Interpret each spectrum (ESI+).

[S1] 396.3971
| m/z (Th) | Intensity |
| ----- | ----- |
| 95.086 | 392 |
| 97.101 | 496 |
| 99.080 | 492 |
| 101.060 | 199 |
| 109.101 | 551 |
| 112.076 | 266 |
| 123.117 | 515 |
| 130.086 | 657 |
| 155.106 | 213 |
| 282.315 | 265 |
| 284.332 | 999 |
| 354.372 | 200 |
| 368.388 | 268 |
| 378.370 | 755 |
Low-mass fragments fit 123.117 C9H15+, 109.101 C8H13+, 97.101 C7H13+, 95.086 C7H11+. Observed at 37.6 min.

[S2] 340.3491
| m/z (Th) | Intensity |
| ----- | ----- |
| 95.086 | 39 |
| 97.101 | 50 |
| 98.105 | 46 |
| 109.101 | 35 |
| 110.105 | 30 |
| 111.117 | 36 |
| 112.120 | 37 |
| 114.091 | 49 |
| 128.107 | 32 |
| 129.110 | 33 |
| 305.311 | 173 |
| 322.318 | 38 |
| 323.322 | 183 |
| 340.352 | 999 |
Precursor loses NH3 to 323.322, H2O + NH3 to 305.311. Low-mass fragments fit 111.117 C8H15+, 109.101 C8H13+, 97.101 C7H13+, 95.086 C7H11+. Observed at 37.7 min.

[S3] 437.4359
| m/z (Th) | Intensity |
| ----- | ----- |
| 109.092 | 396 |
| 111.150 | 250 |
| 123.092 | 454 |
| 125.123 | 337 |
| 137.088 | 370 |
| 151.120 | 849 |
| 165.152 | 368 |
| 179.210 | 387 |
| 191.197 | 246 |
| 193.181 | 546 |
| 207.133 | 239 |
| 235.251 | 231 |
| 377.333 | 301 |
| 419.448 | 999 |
Composition C29H57O2+; not identified further. A better scan would help confirm this. Much of the strong signal is not assigned to this ion. Observed at 37.8 min.

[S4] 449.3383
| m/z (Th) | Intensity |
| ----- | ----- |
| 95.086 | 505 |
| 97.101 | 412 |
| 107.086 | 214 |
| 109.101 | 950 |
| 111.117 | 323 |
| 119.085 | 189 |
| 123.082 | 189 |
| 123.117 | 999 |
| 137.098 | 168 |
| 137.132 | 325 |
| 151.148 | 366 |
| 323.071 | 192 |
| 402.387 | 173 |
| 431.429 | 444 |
Tentative formulas, best first: C26H45N2O4+ (71% of fragment height). Low-mass fragments fit 137.132 C10H17+, 123.117 C9H15+, 123.082 C8H11O+, 119.085 C9H11+, 111.117 C8H15+, 109.101 C8H13+, 107.086 C8H11+, 97.101 C7H13+, 95.086 C7H11+. Observed at 37.9 min.

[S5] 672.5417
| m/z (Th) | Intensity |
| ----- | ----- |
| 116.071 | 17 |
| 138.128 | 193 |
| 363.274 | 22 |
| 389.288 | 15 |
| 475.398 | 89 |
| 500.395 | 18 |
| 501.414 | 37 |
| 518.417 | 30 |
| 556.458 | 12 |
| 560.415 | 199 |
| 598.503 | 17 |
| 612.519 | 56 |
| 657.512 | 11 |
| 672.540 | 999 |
Likely inorganic or metal-containing ion. A better scan would help confirm this. Observed at 38.0 min.

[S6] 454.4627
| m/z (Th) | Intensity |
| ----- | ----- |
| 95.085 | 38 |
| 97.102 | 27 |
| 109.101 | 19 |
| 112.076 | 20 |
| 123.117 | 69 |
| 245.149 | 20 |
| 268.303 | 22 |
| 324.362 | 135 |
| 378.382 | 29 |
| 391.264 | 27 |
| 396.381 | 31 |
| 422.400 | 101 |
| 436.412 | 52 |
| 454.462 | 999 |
Best ion formula, uncertain: C29H60NO2+. Observed at 38.0 min.
Peak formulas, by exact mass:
  454.462 C29H60NO2+ precursor
  396.381 C25H50NO2+ (loss of C4H10)
  324.362 C22H46N+ (loss of C7H14O2)
  123.117 C9H15+
  112.076 C6H10NO+
  109.101 C8H13+
  97.102 C7H13+
  95.085 C7H11+

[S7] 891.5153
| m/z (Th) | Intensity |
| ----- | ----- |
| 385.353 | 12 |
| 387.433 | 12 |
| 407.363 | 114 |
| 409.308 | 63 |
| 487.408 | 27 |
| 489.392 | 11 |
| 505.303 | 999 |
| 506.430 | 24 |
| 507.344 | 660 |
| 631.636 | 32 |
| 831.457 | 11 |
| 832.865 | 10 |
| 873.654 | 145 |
Best ion formula, uncertain: C50H77NaO10P+. A better scan would help confirm this. Observed at 38.1 min.

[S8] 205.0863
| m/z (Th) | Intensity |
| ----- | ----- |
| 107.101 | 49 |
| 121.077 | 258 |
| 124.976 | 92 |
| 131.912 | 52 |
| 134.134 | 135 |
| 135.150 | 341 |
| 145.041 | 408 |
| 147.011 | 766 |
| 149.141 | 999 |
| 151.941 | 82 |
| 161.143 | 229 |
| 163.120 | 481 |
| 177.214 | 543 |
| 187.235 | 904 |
Composition C12H13O3+; not identified further. A better scan would help confirm this. Much of the strong signal is not assigned to this ion. Observed at 38.1 min.

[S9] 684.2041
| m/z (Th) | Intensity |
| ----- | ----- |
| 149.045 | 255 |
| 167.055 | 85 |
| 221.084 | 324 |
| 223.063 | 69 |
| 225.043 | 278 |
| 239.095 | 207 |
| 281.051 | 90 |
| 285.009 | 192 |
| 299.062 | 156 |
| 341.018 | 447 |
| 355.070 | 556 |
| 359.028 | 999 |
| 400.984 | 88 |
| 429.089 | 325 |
Likely siloxane background ion. Observed at 38.2 min.

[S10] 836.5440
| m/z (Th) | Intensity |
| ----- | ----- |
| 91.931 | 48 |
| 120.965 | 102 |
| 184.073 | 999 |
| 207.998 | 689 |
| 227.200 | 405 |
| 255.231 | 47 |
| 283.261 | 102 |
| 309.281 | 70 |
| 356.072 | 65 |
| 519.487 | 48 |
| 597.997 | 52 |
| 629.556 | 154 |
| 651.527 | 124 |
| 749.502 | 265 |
A weak lead: PS 40:6, C46H78NO10P, [M+H]+. Observed at 38.4 min.
Peak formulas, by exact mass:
  519.487 C31H68O3P+
  309.281 C20H37O2+
  283.261 C18H35O2+
  255.231 C16H31O2+
  227.200 C14H27O2+
  184.073 C5H15NO4P+

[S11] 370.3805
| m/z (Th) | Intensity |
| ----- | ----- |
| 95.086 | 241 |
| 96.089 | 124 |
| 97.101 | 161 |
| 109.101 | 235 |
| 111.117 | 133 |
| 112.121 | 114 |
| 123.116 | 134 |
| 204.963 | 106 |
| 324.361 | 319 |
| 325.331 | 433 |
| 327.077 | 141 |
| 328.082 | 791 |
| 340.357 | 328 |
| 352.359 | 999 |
Best ion formula, uncertain: C22H48N3O+. A better scan would help confirm this. Observed at 38.6 min.

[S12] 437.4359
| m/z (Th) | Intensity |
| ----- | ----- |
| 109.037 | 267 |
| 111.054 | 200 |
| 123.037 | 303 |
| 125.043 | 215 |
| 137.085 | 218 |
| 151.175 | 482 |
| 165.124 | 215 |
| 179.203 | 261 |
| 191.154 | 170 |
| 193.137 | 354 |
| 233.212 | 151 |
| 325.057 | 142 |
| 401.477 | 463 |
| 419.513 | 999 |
Composition C29H57O2+; not identified further. A better scan would help confirm this. Much of the strong signal is not assigned to this ion. Observed at 38.9 min.

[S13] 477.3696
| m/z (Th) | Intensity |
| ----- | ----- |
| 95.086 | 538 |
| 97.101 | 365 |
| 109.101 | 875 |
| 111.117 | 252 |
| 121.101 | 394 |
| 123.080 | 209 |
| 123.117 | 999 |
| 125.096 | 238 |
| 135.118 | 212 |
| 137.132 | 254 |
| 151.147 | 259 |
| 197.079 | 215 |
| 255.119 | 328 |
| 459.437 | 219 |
Low-mass fragments fit 137.132 C10H17+, 135.118 C10H15+, 123.117 C9H15+, 111.117 C8H15+, 109.101 C8H13+, 97.101 C7H13+, 95.086 C7H11+. Observed at 38.9 min.

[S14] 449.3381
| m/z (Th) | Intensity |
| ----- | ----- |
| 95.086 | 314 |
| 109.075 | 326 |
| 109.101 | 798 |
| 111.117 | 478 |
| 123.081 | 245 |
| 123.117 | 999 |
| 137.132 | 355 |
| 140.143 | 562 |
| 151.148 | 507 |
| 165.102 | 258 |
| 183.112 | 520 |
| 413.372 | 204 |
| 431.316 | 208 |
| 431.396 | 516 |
Tentative formulas, best first: C26H45N2O4+ (72% of fragment height). Low-mass fragments fit 140.143 C9H18N+, 123.117 C9H15+, 111.117 C8H15+, 109.101 C8H13+, 95.086 C7H11+. Observed at 39.0 min.

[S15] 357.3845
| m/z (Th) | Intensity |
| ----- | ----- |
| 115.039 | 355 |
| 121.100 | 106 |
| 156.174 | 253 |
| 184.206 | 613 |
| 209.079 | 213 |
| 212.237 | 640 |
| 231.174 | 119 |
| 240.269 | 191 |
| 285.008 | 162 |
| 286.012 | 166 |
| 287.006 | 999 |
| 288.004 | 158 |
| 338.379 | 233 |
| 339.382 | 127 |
Low-mass fragments fit 156.174 C10H22N+, 115.039 C5H7O3+. Observed at 39.0 min.

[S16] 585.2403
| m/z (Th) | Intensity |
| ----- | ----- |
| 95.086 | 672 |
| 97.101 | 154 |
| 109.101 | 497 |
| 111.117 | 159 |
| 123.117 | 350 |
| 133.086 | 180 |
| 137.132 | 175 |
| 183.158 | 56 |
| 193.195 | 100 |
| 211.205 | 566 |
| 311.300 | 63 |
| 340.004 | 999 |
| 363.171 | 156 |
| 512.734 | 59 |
Low-mass fragments fit 137.132 C10H17+, 123.117 C9H15+, 111.117 C8H15+, 109.101 C8H13+, 97.101 C7H13+, 95.086 C7H11+. Observed at 39.1 min.

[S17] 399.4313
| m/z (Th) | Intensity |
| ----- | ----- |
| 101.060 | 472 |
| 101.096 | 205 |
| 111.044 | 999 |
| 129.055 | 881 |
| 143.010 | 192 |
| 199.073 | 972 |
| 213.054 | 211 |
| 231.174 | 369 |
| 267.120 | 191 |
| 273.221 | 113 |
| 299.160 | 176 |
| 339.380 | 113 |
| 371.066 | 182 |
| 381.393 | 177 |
Unknown. Observed at 39.1 min.

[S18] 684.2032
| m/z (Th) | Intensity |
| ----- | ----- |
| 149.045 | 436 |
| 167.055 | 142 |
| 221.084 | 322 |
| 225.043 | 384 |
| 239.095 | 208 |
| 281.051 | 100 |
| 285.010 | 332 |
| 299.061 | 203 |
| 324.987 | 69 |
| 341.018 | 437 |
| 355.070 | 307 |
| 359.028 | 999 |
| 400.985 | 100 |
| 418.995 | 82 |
Likely siloxane background ion. Observed at 39.3 min.

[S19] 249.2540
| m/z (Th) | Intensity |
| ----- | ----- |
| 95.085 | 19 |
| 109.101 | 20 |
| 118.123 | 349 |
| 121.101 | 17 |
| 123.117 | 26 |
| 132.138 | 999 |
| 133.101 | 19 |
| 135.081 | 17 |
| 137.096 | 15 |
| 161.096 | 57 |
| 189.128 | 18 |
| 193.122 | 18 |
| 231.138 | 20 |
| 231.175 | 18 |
Low-mass fragments fit 132.138 C7H18NO+, 118.123 C6H16NO+. Observed at 39.7 min.

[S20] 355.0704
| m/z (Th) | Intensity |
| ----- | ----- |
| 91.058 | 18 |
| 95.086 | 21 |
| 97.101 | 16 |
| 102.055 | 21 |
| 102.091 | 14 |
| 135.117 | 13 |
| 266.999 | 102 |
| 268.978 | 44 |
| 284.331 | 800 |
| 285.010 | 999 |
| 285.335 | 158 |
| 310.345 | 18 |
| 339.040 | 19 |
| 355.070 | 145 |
Likely siloxane background ion. Observed at 39.9 min.

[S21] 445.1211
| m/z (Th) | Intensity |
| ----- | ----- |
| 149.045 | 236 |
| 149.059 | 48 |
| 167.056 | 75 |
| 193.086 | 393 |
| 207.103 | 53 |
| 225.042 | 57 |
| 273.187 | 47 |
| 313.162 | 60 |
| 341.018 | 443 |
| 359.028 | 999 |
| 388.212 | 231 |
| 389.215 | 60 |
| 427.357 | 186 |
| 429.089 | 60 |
Likely siloxane background ion. Observed at 39.9 min.

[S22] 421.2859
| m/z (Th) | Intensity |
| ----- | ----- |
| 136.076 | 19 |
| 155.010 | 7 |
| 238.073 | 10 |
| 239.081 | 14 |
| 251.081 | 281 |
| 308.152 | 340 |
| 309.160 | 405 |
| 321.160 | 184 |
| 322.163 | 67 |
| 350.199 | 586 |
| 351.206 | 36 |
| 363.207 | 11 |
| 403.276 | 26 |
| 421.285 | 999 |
Ion C27H37N2O2+, likely [M+H]+ of C27H36N2O2; structure open. Class: Anthracenes. Observed at 40.1 min.
Structure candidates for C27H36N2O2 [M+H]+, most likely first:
  0.16 CCCCCCCCNc1ccc(NCCCCC)c2c1C(=O)c1ccccc1C2=O (in silico)
  0.12 CCCCC(CC)CNc1ccc(NCCC(C)C)c2c1C(=O)c1ccccc1C2=O
  0.72 other
Peak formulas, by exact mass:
  421.285 C27H37N2O2+ precursor
  403.276 C27H35N2O+ (loss of H2O)
  351.206 C22H27N2O2+ (loss of C5H10)
  321.160 C20H21N2O2+ (loss of C7H16)
  309.160 C19H21N2O2+ (loss of C8H16)
  251.081 C15H11N2O2+ (loss of C12H26)

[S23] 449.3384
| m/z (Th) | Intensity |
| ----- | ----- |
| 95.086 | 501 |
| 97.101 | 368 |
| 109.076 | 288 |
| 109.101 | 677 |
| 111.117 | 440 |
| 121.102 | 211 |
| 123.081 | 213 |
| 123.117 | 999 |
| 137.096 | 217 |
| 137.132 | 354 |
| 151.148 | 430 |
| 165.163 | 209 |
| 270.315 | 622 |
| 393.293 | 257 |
Tentative formulas, best first: C26H45N2O4+ (93% of fragment height). Top candidate: [M+H]+ of C26H44N2O4. Assuming C26H45N2O4+: peaks explained: 270.315 C18H40N+, 165.163 C12H21+, 151.148 C11H19+, 137.132 C10H17+, 137.096 C9H13O+, 123.117 C9H15+, 123.081 C8H11O+, 121.102 C9H13+, 111.117 C8H15+, 109.101 C8H13+, 109.076 C6H9N2+, 97.101 C7H13+, 95.086 C7H11+. Observed at 40.1 min.

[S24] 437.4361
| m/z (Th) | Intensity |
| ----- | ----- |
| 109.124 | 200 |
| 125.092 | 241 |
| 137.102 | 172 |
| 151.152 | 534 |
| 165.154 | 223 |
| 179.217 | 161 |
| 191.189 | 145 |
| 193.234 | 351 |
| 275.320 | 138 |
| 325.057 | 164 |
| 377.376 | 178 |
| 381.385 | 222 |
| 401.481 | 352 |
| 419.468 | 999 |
Composition C29H57O2+; not identified further. A better scan would help confirm this. Much of the strong signal is not assigned to this ion. Observed at 40.2 min.

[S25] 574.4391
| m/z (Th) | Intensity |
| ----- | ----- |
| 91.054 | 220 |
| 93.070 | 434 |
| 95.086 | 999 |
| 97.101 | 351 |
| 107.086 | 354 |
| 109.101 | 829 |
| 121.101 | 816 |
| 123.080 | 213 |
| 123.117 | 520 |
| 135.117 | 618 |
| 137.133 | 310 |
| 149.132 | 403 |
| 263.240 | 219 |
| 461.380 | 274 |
Low-mass fragments fit 137.133 C10H17+, 135.117 C10H15+, 123.117 C9H15+, 121.101 C9H13+, 109.101 C8H13+, 107.086 C8H11+, 97.101 C7H13+, 95.086 C7H11+, 93.070 C7H9+. Observed at 40.3 min.

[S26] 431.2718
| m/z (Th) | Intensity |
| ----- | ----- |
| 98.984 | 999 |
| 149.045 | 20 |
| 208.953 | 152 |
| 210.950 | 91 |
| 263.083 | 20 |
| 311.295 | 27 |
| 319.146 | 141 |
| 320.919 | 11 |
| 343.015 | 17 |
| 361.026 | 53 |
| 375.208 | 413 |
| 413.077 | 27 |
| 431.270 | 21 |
Best ion formula, uncertain: C28H35N2O2+. A better scan would help confirm this. Much of the strong signal is not assigned to this ion. Observed at 40.3 min.

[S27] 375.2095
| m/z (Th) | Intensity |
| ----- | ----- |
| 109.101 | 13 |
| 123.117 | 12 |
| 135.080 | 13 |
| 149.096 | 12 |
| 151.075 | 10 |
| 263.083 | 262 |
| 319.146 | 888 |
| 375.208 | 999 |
Tentative formulas, best first: C24H27N2O2+ (100% of fragment height). Precursor loses C4H8 to 319.146. Observed at 40.3 min.

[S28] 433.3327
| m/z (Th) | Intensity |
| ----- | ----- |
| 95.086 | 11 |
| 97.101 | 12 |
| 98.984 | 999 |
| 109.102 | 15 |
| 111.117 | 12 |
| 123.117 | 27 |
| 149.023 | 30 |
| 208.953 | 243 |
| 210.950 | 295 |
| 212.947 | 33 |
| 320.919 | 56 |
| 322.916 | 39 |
Best ion formula, uncertain: C27H45O4+. A better scan would help confirm this. Much of the strong signal is not assigned to this ion. Observed at 40.6 min.

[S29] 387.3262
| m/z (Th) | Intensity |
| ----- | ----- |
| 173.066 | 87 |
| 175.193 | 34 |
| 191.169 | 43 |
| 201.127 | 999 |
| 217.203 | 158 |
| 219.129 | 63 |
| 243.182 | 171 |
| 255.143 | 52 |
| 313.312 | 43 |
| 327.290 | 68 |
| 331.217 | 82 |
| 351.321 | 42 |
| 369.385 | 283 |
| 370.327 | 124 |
Best ion formula, uncertain: C26H43O2+. Observed at 40.9 min.
Structure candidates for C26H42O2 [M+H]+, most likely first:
  0.04 2-[(3-heptadec-16-enylphenoxy)methyl]oxirane, C=CCCCCCCCCCCCCCCCc1cccc(OCC2CO2)c1
  0.03 2-[(4-heptadec-16-enylphenoxy)methyl]oxirane, C=CCCCCCCCCCCCCCCCc1ccc(OCC2CO2)cc1
  0.03 2-[(3-hexadec-15-enylphenoxy)methyl]-2-methyloxirane, C=CCCCCCCCCCCCCCCc1cccc(OCC2(C)CO2)c1
  0.90 other
Peak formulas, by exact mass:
  201.127 C14H17O+ (loss of C12H26O)

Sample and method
Species: Homo sapiens
Mass spectrometer: LTQ Orbitrap Velos
Material: primary lung fibroblasts
Method: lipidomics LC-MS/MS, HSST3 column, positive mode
Time: 48 h
Treatment: icMERS-CoV infection
Dataset: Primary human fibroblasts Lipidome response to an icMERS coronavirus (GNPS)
